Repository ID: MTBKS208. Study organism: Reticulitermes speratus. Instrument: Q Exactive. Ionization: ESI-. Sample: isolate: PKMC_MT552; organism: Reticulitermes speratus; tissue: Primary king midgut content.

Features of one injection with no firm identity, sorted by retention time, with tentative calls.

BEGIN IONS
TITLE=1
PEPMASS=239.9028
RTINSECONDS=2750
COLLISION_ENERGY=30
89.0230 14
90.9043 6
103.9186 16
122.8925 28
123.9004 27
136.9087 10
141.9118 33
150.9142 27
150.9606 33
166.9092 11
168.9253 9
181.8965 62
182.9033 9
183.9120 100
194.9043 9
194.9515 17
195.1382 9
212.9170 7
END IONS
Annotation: Likely inorganic or metal-containing ion.

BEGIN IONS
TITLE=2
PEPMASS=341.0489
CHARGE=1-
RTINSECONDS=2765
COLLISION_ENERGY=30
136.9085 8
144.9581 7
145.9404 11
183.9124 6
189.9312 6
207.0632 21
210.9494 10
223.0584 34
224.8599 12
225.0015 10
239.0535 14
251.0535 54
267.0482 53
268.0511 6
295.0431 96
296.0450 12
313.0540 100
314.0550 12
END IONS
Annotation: Neutral losses: CO to 313.0540, CH2O2 to 295.0431, C2H2O3 to 267.0482. Tentative formulas, best first: C10H17N2O7S2- (score 0.33, explains 67%).

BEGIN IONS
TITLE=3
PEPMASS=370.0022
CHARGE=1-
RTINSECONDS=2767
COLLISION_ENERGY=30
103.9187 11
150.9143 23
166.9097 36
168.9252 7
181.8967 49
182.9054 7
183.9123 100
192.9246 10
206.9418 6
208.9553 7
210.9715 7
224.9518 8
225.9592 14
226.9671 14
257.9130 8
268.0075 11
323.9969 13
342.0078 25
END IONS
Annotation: Likely inorganic or metal-containing ion.

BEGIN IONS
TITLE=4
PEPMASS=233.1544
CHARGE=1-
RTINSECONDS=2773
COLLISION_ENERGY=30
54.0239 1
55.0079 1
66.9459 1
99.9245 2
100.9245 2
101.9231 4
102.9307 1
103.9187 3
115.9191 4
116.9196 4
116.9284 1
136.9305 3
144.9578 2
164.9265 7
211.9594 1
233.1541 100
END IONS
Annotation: Likely inorganic or metal-containing ion.

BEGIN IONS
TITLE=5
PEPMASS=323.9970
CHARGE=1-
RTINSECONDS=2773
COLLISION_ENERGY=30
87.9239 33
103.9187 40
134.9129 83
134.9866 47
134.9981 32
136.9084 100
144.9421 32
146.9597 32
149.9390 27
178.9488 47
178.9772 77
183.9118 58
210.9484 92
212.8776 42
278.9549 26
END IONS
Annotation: Likely inorganic or metal-containing ion.

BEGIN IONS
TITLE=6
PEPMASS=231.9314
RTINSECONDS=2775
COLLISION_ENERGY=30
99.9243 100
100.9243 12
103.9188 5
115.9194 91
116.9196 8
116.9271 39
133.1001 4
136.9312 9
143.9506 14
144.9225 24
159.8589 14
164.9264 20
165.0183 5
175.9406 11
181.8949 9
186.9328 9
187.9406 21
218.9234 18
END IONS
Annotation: Likely inorganic or metal-containing ion.

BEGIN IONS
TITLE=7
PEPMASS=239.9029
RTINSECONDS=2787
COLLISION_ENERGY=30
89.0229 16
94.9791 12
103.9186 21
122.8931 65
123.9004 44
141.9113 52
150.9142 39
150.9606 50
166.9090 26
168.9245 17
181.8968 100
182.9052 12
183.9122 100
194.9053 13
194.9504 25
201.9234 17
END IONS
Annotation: Likely inorganic or metal-containing ion.

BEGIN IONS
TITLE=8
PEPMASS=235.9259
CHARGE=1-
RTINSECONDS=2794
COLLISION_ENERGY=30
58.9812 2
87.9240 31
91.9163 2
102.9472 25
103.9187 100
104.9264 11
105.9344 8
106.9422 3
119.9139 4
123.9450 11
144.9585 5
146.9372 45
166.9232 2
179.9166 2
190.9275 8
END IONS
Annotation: Likely inorganic or metal-containing ion.

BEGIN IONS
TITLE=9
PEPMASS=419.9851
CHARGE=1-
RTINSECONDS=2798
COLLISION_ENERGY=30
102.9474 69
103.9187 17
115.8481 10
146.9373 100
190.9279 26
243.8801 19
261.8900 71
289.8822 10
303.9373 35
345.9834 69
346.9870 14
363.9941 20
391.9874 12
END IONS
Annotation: Likely inorganic or metal-containing ion.

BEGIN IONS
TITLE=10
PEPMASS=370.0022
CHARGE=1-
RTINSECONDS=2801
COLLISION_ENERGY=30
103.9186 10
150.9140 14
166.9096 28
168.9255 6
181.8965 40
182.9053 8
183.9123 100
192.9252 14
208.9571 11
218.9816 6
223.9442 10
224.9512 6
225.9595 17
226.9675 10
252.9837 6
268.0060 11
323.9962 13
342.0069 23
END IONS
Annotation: Likely inorganic or metal-containing ion.

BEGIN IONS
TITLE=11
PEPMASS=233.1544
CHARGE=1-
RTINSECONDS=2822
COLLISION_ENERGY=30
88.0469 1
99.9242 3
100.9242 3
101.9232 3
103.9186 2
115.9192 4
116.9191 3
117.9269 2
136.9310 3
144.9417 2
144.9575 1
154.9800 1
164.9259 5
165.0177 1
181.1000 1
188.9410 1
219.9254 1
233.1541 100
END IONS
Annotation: Likely inorganic or metal-containing ion.

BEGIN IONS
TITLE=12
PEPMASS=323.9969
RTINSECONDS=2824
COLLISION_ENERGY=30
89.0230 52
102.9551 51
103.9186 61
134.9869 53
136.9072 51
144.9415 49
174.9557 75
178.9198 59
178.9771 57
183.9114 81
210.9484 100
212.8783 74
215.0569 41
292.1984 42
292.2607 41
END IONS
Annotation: Likely inorganic or metal-containing ion.

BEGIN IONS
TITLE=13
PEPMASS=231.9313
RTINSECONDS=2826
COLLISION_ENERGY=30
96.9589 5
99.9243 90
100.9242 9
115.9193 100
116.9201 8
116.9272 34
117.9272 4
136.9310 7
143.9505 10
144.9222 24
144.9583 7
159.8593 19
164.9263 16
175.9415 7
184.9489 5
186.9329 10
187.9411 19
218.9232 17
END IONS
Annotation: Likely inorganic or metal-containing ion.

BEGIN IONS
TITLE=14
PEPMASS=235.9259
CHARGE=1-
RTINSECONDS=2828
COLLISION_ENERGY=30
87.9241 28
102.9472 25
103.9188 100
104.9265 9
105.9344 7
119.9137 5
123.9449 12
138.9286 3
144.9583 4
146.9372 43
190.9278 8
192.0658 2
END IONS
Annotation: Likely inorganic or metal-containing ion.

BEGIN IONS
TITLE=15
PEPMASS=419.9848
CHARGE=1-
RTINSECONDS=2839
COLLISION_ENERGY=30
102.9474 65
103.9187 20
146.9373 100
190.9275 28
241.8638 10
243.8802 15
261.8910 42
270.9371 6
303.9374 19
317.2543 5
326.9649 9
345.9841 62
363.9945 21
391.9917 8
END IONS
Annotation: Likely inorganic or metal-containing ion.

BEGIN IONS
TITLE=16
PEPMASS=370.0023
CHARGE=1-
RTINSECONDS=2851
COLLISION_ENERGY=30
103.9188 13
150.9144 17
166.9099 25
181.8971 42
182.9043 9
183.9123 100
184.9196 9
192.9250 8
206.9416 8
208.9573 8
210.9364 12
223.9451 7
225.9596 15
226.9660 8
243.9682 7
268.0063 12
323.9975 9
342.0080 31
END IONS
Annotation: Likely inorganic or metal-containing ion.

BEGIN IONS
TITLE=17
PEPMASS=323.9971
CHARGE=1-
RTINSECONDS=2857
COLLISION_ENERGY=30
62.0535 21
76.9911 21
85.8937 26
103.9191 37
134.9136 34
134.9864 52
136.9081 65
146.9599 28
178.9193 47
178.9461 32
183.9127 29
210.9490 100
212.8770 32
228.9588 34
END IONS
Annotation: Likely inorganic or metal-containing ion.

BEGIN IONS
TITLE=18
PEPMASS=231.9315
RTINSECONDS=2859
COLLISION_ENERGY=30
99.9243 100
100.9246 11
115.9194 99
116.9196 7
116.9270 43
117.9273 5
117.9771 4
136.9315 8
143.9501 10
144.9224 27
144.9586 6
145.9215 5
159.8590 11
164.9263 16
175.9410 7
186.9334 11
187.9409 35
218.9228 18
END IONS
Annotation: Likely inorganic or metal-containing ion.

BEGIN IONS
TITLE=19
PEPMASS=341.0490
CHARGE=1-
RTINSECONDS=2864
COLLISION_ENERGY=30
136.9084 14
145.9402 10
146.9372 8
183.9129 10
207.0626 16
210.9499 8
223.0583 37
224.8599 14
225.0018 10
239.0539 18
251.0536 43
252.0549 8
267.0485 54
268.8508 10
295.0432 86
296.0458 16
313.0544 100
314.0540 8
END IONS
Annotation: Neutral losses: CO to 313.0544, CH2O2 to 295.0432, C2H2O3 to 267.0485. Tentative formulas, best first: C10H17N2O7S2- (score 0.29, explains 65%).

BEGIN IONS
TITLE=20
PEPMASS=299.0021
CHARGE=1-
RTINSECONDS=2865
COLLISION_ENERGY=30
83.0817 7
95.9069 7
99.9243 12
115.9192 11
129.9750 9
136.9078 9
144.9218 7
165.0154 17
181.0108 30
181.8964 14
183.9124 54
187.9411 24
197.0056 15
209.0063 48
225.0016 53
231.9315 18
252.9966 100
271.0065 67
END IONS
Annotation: Neutral losses: CH2O2 to 252.9966, C2H2O3 to 225.0016.

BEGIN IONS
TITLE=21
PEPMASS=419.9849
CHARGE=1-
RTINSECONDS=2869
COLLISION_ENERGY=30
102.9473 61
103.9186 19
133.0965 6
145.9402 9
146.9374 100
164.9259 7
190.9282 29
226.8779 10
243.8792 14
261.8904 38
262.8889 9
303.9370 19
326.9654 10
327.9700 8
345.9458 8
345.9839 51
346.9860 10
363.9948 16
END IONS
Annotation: Likely inorganic or metal-containing ion.

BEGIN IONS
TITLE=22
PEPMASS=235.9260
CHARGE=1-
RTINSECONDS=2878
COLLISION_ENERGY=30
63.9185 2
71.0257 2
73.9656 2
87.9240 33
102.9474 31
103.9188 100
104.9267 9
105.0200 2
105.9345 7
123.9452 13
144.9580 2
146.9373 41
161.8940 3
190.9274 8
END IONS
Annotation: Likely inorganic or metal-containing ion.

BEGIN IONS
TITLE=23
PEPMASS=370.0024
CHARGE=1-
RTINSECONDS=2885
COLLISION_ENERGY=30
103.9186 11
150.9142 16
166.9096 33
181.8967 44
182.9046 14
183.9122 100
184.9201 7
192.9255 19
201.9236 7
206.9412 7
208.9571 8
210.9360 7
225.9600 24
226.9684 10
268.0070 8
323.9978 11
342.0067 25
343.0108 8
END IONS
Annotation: Likely inorganic or metal-containing ion.

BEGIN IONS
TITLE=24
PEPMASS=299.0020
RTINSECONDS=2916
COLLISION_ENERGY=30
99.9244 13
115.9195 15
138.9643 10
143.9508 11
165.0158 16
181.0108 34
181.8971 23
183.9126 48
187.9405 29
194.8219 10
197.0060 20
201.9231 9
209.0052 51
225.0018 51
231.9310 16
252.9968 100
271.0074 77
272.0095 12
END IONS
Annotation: Neutral losses: CO to 271.0074, CH2O2 to 252.9968, C2H2O3 to 225.0018.

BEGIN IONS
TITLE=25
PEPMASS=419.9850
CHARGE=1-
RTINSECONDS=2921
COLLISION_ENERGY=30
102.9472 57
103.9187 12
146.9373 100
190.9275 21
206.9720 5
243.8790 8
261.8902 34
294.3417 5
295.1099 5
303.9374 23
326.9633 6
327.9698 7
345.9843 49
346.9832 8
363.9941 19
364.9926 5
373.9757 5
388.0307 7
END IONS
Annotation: Likely inorganic or metal-containing ion.
